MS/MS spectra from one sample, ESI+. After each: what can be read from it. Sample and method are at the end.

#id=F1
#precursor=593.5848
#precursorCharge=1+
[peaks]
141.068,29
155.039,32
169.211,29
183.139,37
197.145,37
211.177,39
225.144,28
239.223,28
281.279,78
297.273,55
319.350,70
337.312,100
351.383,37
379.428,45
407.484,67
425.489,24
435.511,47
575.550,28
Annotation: Ion formula probably C39H77O3+. A better scan would help confirm this. RT = 4015 s

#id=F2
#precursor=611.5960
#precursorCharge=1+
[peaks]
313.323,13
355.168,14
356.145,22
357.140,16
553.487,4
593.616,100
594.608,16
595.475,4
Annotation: Ion formula probably C39H79O4+. A better scan would help confirm this. Some main peaks are unassigned, so the spectrum may be mixed. RT = 4016 s

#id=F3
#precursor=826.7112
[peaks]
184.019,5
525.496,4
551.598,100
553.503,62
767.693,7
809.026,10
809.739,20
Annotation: Ion formula C49H96NO8+; adduct and structure open. Likely class: Glycerolipids. A better scan would help confirm this. RT = 4017 s

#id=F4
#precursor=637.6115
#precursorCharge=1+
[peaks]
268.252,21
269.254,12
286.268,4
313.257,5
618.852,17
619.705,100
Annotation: Likely inorganic or metal-containing ion. A better scan would help confirm this. RT = 4019 s

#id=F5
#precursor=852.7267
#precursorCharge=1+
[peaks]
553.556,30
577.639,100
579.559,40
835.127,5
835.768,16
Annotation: Ion formula probably C51H98NO8+. A better scan would help confirm this. RT = 4021 s

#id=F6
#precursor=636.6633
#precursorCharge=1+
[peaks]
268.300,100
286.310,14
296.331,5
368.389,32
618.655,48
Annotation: [M+H]+ of C42H85NO2; a weak lead is N-[(2S,3R)-3-hydroxyoctadecan-2-yl]tetracosanamide, CCCCCCCCCCCCCCCCCCCCCCCC(=O)NC(C)C(O)CCCCCCCCCCCCCCC or something close to it. RT = 4021 s.
Fragment ions: 618.655: C42H84NO+ | 368.389: C24H50NO+ | 296.331: C20H42N+ | 286.310: C18H40NO+ | 268.300: C18H38N+
Ranked candidates for C42H85NO2 [M+H]+: N-[(2S,3R)-3-hydroxyoctadecan-2-yl]tetracosanamide, CCCCCCCCCCCCCCCCCCCCCCCC(=O)NC(C)C(O)CCCCCCCCCCCCCCC: 0.53 | N-(1-hydroxyoctadecan-2-yl)tetracosanamide, CCCCCCCCCCCCCCCCCCCCCCCC(=O)NC(CO)CCCCCCCCCCCCCCCC: 0.05 | not listed: 0.42

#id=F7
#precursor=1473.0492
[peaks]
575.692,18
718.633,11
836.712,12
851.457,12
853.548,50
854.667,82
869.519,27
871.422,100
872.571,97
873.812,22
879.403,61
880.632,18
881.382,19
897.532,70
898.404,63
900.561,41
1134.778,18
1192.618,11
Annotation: Ion formula probably C81H152NO17P2+. Some main peaks are unassigned, so the spectrum may be mixed. RT = 4022 s

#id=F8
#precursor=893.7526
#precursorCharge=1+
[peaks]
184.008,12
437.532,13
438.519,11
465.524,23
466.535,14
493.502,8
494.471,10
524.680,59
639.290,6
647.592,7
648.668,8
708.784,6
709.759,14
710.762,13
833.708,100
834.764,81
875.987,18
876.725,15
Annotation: Ion formula probably C53H101N2O8+. This ion alone may not settle the call. RT = 4023 s

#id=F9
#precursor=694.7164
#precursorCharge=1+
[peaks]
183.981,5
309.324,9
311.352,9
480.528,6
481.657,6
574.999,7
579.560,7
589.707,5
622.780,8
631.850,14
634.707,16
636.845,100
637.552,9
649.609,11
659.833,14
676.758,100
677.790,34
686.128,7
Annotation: Likely inorganic or metal-containing ion. RT = 4027 s

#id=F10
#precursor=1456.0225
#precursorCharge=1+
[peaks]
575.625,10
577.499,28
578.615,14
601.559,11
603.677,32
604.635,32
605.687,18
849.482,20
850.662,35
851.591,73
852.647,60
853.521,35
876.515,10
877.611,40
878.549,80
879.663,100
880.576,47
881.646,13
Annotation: Ion formula probably C81H149O17P2+. This ion alone may not settle the call. Some main peaks are unassigned, so the spectrum may be mixed. RT = 4028 s

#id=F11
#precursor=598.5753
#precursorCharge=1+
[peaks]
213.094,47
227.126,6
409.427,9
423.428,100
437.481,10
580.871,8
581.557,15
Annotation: Ion formula probably C37H76NO4+. A better scan would help confirm this. RT = 4044 s

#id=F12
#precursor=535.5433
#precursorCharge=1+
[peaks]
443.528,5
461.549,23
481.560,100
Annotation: Likely inorganic or metal-containing ion. A better scan would help confirm this. RT = 4049 s

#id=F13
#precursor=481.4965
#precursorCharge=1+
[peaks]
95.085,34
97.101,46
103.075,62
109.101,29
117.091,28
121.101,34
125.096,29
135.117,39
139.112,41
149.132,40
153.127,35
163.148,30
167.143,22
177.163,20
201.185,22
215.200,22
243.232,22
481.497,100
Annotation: Ion formula probably C32H65O2+. Likely class: Fatty Acyls. RT = 4049 s.
Fragment ions: 481.497: C32H65O2+ precursor | 243.232: C15H31O2+ | 215.200: C13H27O2+ | 201.185: C12H25O2+ | 177.163: C13H21+ | 167.143: C11H19O+ | 163.148: C12H19+ | 153.127: C10H17O+ | 149.132: C11H17+ | 139.112: C9H15O+ | 135.117: C10H15+ | 125.096: C8H13O+ | 121.101: C9H13+ | 117.091: C6H13O2+ | 109.101: C8H13+ | 103.075: C5H11O2+ | 97.101: C7H13+ | 95.085: C7H11+

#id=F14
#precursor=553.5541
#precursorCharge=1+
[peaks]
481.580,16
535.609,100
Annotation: Likely inorganic or metal-containing ion. A better scan would help confirm this. RT = 4050 s

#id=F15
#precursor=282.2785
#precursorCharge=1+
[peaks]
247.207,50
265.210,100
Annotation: Ion formula C18H36NO+; adduct and structure open. A better scan would help confirm this. Some main peaks are unassigned, so the spectrum may be mixed. RT = 4050 s

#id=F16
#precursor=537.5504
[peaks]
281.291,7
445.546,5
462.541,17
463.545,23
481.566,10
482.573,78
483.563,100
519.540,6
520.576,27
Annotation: Likely inorganic or metal-containing ion. RT = 4057 s

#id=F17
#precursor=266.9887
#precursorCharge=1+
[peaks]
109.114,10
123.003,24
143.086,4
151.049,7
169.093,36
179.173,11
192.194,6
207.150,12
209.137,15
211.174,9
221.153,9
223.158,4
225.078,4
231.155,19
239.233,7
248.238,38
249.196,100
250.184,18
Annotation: Likely inorganic or metal-containing ion. A better scan would help confirm this. RT = 4065 s

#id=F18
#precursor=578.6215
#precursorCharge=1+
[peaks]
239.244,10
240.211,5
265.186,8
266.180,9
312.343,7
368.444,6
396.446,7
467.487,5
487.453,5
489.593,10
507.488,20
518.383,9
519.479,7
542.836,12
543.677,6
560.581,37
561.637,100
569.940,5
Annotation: Ion formula C39H80NO+; adduct and structure open. A better scan would help confirm this. RT = 4076 s

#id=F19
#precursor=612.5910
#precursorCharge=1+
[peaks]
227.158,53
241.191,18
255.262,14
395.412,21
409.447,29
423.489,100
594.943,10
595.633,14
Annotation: Ion formula probably C38H78NO4+. RT = 4079 s

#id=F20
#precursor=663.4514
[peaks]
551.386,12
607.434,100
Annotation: Ion formula C42H64O4P+; adduct and structure open. A better scan would help confirm this. Some main peaks are unassigned, so the spectrum may be mixed. RT = 4092 s

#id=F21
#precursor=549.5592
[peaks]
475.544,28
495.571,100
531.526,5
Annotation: Ion formula probably C37H73O2+. A better scan would help confirm this. RT = 4099 s

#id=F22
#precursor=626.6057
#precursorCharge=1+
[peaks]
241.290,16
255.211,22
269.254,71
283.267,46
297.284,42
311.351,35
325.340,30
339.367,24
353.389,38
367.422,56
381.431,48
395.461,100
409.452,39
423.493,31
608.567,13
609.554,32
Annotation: Ion formula probably C39H80NO4+. Some main peaks are unassigned, so the spectrum may be mixed. RT = 4109 s

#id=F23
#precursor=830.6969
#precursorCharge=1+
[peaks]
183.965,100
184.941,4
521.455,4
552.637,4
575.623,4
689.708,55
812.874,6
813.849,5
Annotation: Ion formula probably C48H97NO7P+. A better scan would help confirm this. RT = 4113 s

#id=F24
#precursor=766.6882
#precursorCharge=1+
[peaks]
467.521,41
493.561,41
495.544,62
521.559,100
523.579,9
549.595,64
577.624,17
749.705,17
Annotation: Ion formula C47H92NO6+; adduct and structure open. A better scan would help confirm this. RT = 4119 s

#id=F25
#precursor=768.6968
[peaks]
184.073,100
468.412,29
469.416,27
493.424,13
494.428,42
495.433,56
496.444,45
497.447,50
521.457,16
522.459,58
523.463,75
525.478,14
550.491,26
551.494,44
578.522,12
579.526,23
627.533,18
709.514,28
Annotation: Not annotated. RT = 4123 s

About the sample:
Organism: Homo sapiens
MS platform: LTQ Orbitrap Velos
Preparation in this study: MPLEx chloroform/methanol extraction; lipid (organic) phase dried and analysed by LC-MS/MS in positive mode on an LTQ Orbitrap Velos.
Sample: treatment: MERS-CoV delta4b mutant infection; material: Calu-3 2B4 cells; method: lipidomics, positive mode; time: 7 hours
Study: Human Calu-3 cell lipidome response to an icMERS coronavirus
